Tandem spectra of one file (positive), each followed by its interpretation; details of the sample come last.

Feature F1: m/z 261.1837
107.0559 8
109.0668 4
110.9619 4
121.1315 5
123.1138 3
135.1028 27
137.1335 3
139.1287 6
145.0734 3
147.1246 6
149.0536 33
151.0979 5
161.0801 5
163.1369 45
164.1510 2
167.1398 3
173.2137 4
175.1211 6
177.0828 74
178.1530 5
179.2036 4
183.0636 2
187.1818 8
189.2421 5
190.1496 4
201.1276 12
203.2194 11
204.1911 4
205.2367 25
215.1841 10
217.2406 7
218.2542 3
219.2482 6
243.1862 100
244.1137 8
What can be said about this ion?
Best ion formula, uncertain: C17H25O2+. This scan alone may not settle the call. Some main peaks are unassigned, so the spectrum may be mixed. Elutes at 981 s.

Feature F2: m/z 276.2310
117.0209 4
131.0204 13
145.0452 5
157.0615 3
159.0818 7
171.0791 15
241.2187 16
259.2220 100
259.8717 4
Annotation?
Ion formula C18H30NO+; adduct and structure open. This scan alone may not settle the call. Some main peaks are unassigned, so the spectrum may be mixed. Elutes at 1000 s.

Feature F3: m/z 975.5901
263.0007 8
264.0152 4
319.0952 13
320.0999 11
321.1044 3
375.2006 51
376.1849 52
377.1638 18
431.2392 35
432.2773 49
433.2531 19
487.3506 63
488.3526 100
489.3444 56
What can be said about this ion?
Best ion formula, uncertain: C58H87O8P2+. What was isolated is the M+2 isotope of that ion. Elutes at 958 s.

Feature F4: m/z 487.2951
319.1089 18 C17H20O4P+
375.1716 100 C21H28O4P+
431.2338 14 C25H36O4P+
Identity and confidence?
[M+H]+ of C29H43O4P; best candidate, uncertain: CC(C)(C)c1cc2c(c(C(C)(C)C)c1)OP(=O)(O)Oc1c(cc(C(C)(C)C)cc1C(C)(C)C)C2. Elutes at 992 s.
Possible structures for C29H43O4P [M+H]+ (probability): CC(C)(C)c1cc2c(c(C(C)(C)C)c1)OP(=O)(O)Oc1c(cc(C(C)(C)C)cc1C(C)(C)C)C2 (0.54); CC(C)(C)c1ccc2c(C(C)(C)C)c1Cc1c(C(C)(C)C)ccc(c1C(C)(C)C)OP(=O)(O)O2 (0.04); COP1(=O)Oc2c(cc(C(C)(C)C)cc2C(C)(C)C)-c2cc(C(C)(C)C)cc(C(C)(C)C)c2O1 (0.04); CC(C)(C)c1cc2c(c(C(C)(C)C)c1)Cc1c(cc(C(C)(C)C)cc1C(C)(C)C)OP(=O)(O)O2 (0.04); other (0.34)

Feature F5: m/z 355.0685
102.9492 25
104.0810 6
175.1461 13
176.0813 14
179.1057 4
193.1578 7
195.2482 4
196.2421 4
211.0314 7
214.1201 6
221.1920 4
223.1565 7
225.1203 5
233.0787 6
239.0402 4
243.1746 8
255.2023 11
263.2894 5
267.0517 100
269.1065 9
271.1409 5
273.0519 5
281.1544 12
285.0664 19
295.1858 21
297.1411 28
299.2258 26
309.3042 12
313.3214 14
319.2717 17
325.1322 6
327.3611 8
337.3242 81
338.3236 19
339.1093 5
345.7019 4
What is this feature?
Likely siloxane background ion. This scan alone may not settle the call. Elutes at 1006 s.

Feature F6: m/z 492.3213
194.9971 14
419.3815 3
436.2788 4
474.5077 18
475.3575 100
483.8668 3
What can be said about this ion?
Best ion formula, uncertain: C28H47NO4P+. This ion alone may not settle the call. Some main peaks are unassigned, so the spectrum may be mixed. Elutes at 979 s.

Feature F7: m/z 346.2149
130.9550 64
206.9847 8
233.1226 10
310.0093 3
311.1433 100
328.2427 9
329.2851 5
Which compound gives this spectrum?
Best ion formula, uncertain: C24H28NO+. This scan alone may not settle the call. Some main peaks are unassigned, so the spectrum may be mixed. Elutes at 1011 s.

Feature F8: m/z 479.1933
117.0098 100
127.0154 93 C2H8O4P+
129.0099 2
147.0204 52 C5H8O3P+
147.0801 7 C10H11O+
147.1170 3
159.0204 10 C6H8O3P+
161.0360 2
165.0311 8 C5H10O4P+
172.9762 4
179.0466 41 C6H12O4P+
188.9710 3
195.0413 11 C6H12O5P+
206.9817 5 C2H9O7P2+
209.0573 16 C7H14O5P+
211.0517 18 C10H12O3P+
215.0829 3
227.0679 10
243.0178 18 C6H13O6P2+
267.1141 4 C14H20O3P+
273.0284 37 C7H15O7P2+
323.1768 8 C18H28O3P+
338.2764 5
353.1871 10 C19H30O4P+
479.1874 3
Best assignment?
Ion C21H37O8P2+, likely [M+H]+ of C21H36O8P2; structure open. Elutes at 987 s.
Possible structures for C21H36O8P2 [M+H]+ (probability): COP(=O)(OC)OCC1(CO)COP(Oc2ccc(C(C)(C)C)cc2C(C)(C)C)OC1 (in silico) (0.13); other (0.87)

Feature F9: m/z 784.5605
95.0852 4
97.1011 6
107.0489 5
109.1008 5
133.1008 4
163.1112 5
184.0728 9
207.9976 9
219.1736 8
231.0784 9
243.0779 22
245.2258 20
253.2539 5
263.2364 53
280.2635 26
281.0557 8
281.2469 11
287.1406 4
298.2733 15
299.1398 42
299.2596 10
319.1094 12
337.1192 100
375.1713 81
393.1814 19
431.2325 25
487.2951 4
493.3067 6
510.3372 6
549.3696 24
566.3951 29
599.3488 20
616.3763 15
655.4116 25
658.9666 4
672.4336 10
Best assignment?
By mass alone: 109.1008 C8H13+, 107.0489 C7H7O+, 97.1011 C7H13+. Elutes at 966 s.

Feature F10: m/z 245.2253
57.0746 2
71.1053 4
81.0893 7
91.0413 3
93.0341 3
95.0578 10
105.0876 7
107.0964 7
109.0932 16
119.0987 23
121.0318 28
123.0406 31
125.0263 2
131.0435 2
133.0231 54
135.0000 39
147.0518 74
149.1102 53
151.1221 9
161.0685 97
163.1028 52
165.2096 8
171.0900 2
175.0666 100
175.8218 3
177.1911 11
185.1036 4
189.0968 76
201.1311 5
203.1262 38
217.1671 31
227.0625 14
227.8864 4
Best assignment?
Ion formula C18H29+; adduct and structure open. This scan alone may not settle the call. Some main peaks are unassigned, so the spectrum may be mixed. Elutes at 985 s.

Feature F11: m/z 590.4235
121.0648 24 C8H9O+
131.0707 4
133.0859 100
147.0805 12 C10H11O+
149.0963 7 C10H13O+
163.1113 5 C11H15O+
165.0909 35 C10H13O2+
177.1120 28
191.1064 5 C12H15O2+
193.1215 3
209.1172 14 C12H17O3+
211.1327 3
221.1384 3
247.2054 51 C17H27O+
273.2198 4
289.2510 2
291.1942 3
291.2317 79 C19H31O2+
335.2576 6
403.2338 2
447.2582 7 C22H39O9+
503.2127 4
Annotation?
[M+NH4]+ of C31H56O9; a weak lead is CCCCCCCCCc1ccc(OCCOCCOCCOCCOCCOCCOCCOCCO)cc1 or something close to it. Elutes at 988 s.
Possible structures for C31H56O9 [M+NH4]+ (probability): CCCCCCCCCc1ccc(OCCOCCOCCOCCOCCOCCOCCOCCO)cc1 (0.32); CCCCCCC(C)(C)c1ccc(OCCOCCOCCOCCOCCOCCOCCOCCO)cc1 (0.06); CCC(C)CCC(CC)c1ccc(OCCOCCOCCOCCOCCOCCOCCOCCO)cc1 (0.04); CCCCC(CCCC)c1ccc(OCCOCCOCCOCCOCCOCCOCCOCCO)cc1 (0.04); CCCCCC(C)(CC)c1ccc(OCCOCCOCCOCCOCCOCCOCCOCCO)cc1 (0.03); other (0.51)

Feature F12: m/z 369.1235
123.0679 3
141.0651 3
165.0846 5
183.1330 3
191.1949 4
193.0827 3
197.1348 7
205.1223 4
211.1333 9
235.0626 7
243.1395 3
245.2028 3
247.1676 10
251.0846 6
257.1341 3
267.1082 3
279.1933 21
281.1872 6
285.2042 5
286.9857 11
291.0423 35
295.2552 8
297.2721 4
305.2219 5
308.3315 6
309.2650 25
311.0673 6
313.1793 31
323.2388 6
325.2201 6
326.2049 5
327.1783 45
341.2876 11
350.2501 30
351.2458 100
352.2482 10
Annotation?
Best ion formula, uncertain: C21H22O4P+. This scan alone may not settle the call. Some main peaks are unassigned, so the spectrum may be mixed. Elutes at 1019 s.

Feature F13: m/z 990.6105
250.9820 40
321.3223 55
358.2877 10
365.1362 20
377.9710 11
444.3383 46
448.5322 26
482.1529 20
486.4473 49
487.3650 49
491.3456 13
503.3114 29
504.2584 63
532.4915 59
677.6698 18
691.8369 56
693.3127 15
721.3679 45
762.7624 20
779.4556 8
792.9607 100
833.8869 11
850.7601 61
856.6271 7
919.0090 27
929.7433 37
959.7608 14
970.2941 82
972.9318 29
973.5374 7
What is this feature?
Best ion formula, uncertain: C58H90NO8P2+. This ion alone may not settle the call. Some main peaks are unassigned, so the spectrum may be mixed. Elutes at 960 s.

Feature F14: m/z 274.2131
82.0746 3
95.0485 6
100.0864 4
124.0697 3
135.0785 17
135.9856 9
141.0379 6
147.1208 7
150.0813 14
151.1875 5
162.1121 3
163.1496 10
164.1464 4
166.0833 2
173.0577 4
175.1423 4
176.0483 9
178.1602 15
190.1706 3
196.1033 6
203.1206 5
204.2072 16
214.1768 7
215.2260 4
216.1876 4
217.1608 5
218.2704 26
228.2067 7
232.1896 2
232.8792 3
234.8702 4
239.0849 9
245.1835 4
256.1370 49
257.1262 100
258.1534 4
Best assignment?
Ion formula C16H29NNaO+; adduct and structure open. This ion alone may not settle the call. Some main peaks are unassigned, so the spectrum may be mixed. Elutes at 1014 s.

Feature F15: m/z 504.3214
319.1083 7 C17H20O4P+
363.2798 4
375.1714 100 C21H28O4P+
431.2335 71 C25H36O4P+
487.2965 20 C29H44O4P+
Which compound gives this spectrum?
Best ion formula, uncertain: C29H47NO4P+. Elutes at 990 s.
Possible structures for C29H43O4P [M+NH4]+ (probability): CC(C)(C)c1cc2c(c(C(C)(C)C)c1)OP(=O)(O)Oc1c(cc(C(C)(C)C)cc1C(C)(C)C)C2 (0.47); other (0.53)

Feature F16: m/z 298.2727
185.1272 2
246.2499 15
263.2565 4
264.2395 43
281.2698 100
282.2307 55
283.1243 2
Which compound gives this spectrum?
Ion formula C18H36NO2+; adduct and structure open. Some main peaks are unassigned, so the spectrum may be mixed. Elutes at 1010 s.

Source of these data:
Source: Homo sapiens
Acquired on: LTQ Orbitrap Velos
Study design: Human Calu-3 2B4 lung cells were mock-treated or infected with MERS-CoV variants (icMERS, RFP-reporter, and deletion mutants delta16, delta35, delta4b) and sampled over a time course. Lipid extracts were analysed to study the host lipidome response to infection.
Treatment: icMERS-CoV infection
Material: Calu-3 2B4 cells
Method: lipidomics, positive mode
Time: 18 hours
Title: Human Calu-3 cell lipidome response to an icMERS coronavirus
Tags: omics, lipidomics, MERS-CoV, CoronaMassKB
